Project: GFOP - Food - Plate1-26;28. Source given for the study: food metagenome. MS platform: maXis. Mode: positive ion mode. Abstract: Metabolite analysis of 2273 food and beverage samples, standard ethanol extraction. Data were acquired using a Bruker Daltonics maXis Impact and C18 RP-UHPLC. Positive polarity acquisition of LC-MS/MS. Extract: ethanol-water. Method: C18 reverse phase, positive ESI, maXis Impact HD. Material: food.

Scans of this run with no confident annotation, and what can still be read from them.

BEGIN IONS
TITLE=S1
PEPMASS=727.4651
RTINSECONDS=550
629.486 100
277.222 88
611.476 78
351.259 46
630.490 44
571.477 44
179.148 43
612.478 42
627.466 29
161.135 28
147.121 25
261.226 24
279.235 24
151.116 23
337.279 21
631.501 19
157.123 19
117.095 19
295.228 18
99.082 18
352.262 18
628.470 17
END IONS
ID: Neutral losses: H3PO4 to 629.486.

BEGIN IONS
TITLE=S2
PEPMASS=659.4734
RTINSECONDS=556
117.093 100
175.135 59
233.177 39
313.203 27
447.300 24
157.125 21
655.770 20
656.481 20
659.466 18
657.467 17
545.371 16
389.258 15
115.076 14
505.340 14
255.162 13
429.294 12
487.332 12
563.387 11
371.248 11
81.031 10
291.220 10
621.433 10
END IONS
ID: Ion formula probably C34H68NaO10+. This ion alone may not settle the call. Much of the strong signal is not assigned to this ion.

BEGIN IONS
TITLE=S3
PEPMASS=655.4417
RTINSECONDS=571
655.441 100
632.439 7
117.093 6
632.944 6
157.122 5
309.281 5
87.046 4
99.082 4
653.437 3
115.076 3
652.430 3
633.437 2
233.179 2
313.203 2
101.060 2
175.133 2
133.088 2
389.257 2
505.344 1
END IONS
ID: By mass alone: 115.076 C6H11O2+, 99.082 C6H11O+, 87.046 C4H7O2+.

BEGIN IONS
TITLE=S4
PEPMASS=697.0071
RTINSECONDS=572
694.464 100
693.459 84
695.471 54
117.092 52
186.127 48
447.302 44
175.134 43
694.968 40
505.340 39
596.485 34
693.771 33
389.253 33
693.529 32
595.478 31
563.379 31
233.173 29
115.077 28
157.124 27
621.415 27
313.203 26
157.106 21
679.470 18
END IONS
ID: By mass alone: 117.092 C6H13O2+, 115.077 C6H11O2+.

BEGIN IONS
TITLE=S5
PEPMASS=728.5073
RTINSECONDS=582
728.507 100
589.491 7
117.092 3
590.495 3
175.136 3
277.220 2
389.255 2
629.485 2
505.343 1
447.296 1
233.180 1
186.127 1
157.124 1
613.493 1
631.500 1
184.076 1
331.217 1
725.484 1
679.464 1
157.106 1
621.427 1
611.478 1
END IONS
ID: By mass alone: 117.092 C6H13O2+.

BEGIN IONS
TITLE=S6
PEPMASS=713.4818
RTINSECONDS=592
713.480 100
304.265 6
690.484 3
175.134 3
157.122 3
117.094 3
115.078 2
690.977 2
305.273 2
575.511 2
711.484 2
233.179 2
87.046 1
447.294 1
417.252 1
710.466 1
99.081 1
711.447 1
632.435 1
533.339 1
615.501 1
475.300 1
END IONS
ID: Neutral losses: H3PO4 to 615.501. By mass alone: 99.081 C6H11O+.

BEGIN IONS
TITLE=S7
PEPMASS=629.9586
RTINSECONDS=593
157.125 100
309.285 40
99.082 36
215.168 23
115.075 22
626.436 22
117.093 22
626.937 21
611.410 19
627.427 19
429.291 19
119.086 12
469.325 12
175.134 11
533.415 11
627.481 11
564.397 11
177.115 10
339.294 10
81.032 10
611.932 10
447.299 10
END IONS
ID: By mass alone: 119.086 C9H11+, 99.082 C6H11O+.

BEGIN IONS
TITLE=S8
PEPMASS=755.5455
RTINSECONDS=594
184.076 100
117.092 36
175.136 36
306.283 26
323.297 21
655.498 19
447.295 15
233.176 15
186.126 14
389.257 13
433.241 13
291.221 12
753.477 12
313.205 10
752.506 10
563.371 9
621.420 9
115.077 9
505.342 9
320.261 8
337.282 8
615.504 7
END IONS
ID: By mass alone: 117.092 C6H13O2+.

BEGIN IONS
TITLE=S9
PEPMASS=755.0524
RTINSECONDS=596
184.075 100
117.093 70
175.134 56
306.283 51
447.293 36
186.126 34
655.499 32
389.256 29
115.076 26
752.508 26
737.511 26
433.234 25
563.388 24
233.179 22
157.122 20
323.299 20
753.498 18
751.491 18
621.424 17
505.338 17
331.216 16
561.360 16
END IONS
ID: By mass alone: 117.093 C6H13O2+, 115.076 C6H11O2+.

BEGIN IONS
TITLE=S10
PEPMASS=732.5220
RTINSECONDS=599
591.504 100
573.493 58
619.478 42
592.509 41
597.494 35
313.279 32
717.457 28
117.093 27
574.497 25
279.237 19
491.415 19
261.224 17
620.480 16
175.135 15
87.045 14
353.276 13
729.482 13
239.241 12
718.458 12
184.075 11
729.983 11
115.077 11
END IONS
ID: Ion formula probably C39H75NO9P+.
Assigned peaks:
  87.045 = C4H7O2+
  175.135 = C12H17N+•
  313.279 = C22H35N+•
  573.493 = C37H65O4+
  591.504 = C37H67O5+

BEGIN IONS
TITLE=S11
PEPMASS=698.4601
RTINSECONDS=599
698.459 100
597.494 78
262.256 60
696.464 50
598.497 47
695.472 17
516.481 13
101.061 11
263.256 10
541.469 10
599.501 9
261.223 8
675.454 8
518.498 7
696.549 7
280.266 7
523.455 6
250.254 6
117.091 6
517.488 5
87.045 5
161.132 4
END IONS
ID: By mass alone: 101.061 C5H9O2+, 87.045 C4H7O2+.

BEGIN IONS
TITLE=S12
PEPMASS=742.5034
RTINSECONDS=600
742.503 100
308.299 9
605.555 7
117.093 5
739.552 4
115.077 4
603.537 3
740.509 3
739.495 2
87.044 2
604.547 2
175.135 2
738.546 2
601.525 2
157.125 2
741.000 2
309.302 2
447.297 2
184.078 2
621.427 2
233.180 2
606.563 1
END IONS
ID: By mass alone: 115.077 C6H11O2+, 87.044 C4H7O2+.

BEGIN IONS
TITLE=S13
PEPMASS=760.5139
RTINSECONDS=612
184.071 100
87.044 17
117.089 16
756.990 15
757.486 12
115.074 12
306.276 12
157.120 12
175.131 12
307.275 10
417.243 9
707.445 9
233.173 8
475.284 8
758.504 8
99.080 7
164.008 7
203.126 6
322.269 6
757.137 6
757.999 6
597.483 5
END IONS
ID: Ion formula probably C40H75NO10P+. A better scan would help confirm this.

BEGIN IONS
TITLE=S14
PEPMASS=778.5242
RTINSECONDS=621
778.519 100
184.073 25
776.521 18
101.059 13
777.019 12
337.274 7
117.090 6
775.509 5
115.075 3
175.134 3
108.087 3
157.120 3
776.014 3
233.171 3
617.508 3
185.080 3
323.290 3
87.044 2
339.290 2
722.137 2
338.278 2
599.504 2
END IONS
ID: By mass alone: 87.044 C4H7O2+.

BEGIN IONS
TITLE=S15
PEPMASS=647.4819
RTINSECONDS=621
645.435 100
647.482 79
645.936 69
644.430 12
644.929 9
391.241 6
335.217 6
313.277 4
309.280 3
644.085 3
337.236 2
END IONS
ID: Ion formula probably C37H68NaO7+. A better scan would help confirm this. Much of the strong signal is not assigned to this ion.

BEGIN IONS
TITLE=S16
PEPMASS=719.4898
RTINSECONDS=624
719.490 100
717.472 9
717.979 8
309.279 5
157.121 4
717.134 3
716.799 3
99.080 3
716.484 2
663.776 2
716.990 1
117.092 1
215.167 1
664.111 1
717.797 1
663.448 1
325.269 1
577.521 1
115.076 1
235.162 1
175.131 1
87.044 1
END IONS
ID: By mass alone: 117.092 C6H13O2+, 87.044 C4H7O2+.

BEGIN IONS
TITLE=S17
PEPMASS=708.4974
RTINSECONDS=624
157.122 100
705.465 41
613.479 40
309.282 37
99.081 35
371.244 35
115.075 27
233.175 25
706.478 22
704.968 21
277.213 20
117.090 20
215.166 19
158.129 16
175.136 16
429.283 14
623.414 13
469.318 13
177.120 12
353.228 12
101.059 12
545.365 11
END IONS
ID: Ion formula probably C40H71NO7P+. A better scan would help confirm this.
Assigned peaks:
  99.081 = C6H11O+
  101.059 = C5H9O2+
  115.075 = C6H11O2+
  157.122 = C9H17O2+
  175.136 = C12H17N+•
  215.166 = C12H23O3+
  233.175 = C12H25O4+
  309.282 = C20H37O2+
  353.228 = C27H29+
  613.479 = C39H66O3P+ (CH5NO4 lost)

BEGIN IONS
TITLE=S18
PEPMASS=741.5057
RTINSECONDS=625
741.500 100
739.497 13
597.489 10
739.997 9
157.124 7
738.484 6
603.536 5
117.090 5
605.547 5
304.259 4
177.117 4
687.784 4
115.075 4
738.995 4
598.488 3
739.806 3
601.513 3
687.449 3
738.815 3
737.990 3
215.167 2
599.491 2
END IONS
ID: No confident match or formula.

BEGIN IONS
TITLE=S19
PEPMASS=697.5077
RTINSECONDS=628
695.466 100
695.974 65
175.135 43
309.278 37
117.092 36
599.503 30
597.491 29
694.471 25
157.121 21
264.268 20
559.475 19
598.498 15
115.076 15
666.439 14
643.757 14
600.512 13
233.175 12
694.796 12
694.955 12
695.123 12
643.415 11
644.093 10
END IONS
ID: By mass alone: 117.092 C6H13O2+.

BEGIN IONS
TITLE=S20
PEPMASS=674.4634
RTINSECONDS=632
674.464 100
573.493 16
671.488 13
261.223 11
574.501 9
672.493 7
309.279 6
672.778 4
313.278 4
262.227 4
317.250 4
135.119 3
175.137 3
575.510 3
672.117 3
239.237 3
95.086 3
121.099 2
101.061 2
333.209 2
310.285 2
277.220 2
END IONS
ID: By mass alone: 95.086 C7H11+.

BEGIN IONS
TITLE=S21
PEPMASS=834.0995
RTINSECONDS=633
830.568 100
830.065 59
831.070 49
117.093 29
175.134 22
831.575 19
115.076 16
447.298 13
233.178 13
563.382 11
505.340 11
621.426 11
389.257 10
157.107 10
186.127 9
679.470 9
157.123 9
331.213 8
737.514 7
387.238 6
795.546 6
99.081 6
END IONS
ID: By mass alone: 157.123 C9H17O2+, 99.081 C6H11O+.

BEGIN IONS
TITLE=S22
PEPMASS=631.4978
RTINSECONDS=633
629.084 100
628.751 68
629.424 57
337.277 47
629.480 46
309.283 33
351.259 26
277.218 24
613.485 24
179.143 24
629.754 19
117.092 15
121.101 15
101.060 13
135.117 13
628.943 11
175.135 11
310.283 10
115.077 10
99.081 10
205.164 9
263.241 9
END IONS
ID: Composition C39H67O6+; not identified further. A better scan would help confirm this.
